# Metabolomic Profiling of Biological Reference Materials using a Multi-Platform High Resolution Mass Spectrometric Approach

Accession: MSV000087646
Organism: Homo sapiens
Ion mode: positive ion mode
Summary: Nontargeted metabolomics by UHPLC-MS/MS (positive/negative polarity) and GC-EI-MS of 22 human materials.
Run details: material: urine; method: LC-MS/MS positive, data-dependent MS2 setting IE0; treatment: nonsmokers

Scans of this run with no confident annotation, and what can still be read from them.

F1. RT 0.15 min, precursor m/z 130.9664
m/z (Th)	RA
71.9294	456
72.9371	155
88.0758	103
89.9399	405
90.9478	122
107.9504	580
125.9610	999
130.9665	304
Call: Likely inorganic or metal-containing ion.

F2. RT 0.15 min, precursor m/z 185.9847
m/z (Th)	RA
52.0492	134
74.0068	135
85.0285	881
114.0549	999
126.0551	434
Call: Probably not a sample metabolite as such: iron adduct ion, FeC5H8NO3+. This scan alone may not settle the call.

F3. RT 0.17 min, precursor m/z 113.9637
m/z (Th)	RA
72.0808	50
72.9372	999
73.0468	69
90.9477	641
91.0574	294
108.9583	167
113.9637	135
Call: Probably not a sample metabolite as such: iron adduct ion, FeC2H4NO+.

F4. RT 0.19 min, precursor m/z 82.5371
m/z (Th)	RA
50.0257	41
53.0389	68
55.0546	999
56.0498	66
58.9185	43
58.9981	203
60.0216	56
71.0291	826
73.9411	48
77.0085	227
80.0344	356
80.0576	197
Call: No confident match or formula.

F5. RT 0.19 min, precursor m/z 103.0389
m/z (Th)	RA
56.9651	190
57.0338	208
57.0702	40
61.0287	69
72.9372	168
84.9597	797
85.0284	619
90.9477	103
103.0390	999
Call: C4H7O3+; most likely C4H6O3 as [M+H]+. No structure assigned.

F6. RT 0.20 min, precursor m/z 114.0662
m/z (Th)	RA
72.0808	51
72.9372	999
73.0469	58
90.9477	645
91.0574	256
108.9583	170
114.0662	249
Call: Ion formula probably C4H8N3O+. The call may need more than this one scan. Much of the strong signal is not assigned to this ion.

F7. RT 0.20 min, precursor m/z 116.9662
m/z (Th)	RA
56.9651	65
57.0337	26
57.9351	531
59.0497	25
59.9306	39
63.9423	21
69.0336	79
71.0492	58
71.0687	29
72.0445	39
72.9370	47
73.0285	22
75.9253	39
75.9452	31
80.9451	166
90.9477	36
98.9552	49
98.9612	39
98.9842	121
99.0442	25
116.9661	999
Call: Likely inorganic or metal-containing ion.

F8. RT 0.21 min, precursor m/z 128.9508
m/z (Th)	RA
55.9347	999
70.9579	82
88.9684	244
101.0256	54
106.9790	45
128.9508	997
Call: Likely inorganic or metal-containing ion.

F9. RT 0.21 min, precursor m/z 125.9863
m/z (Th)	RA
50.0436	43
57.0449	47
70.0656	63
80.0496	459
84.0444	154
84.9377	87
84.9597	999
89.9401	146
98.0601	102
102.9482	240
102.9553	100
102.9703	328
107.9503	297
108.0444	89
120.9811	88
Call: Likely inorganic or metal-containing ion.

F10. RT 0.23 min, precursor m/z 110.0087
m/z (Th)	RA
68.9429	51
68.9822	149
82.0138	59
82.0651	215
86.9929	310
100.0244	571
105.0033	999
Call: Probably not a sample metabolite as such: magnesium adduct ion, MgC3H4NO2+.

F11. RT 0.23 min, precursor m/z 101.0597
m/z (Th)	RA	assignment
55.0546	650	C4H7+
57.0702	55	C4H9+
59.0494	245	C3H7O+
59.9305	55
69.0336	62	C4H5O+
73.0648	503	C4H9O+
83.0855	999
101.0598	126	precursor
Call: C5H9O2+; most likely C5H8O2 as [M+H]+. No structure assigned.
Structure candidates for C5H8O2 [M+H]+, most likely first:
- 0.20 Methyl methacrylate, C=C(C)C(=O)OC
- 0.05 Tiglic acid, CC=C(C)C(=O)O
- 0.75 other

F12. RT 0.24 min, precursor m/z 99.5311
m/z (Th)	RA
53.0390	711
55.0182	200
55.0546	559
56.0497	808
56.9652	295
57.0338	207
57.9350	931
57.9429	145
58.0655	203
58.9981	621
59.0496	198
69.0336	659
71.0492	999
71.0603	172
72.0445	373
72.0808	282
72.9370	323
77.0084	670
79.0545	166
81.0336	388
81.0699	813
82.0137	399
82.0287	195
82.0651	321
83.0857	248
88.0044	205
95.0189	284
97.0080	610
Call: Not annotated.

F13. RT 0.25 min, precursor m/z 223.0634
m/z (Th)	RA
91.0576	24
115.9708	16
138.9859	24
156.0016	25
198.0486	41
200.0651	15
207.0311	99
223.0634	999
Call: Likely siloxane background ion.

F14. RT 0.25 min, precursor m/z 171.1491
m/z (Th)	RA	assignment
72.0444	251	C3H6NO+
83.0856	65	C6H11+
89.0709	549	C3H9N2O+
171.1492	999	precursor
Call: C9H19N2O+; most likely C9H18N2O as [M+H]+. No structure assigned.
Structure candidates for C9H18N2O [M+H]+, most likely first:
- 0.28 3-Cyclohexyl-1,1-dimethylurea, CN(C)C(=O)NC1CCCCC1
- 0.72 other

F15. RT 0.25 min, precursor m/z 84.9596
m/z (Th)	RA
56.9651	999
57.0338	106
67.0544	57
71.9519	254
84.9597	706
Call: Neutral losses: CO to 56.9651.

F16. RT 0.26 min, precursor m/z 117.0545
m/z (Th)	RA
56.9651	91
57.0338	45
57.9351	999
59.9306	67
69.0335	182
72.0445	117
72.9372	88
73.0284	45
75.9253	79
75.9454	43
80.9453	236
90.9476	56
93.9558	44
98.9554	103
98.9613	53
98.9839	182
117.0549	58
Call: C5H9O3+; most likely C5H8O3 as [M+H]+. No structure assigned.

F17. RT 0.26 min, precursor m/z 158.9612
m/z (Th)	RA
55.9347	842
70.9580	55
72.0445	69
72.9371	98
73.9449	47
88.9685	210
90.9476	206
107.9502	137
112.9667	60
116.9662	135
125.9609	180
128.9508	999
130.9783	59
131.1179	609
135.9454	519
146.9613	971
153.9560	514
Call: Likely inorganic or metal-containing ion.

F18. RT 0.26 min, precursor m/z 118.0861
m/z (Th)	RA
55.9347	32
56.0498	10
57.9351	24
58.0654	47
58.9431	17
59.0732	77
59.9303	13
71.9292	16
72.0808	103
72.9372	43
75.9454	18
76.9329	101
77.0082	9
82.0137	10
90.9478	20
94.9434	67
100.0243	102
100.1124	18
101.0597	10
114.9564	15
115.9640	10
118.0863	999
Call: Composition C5H12NO2+; not identified further.

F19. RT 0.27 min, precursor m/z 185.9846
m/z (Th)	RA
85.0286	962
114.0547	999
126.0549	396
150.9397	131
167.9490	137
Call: Probably not a sample metabolite as such: iron adduct ion, FeC5H8NO3+. This scan alone may not settle the call.
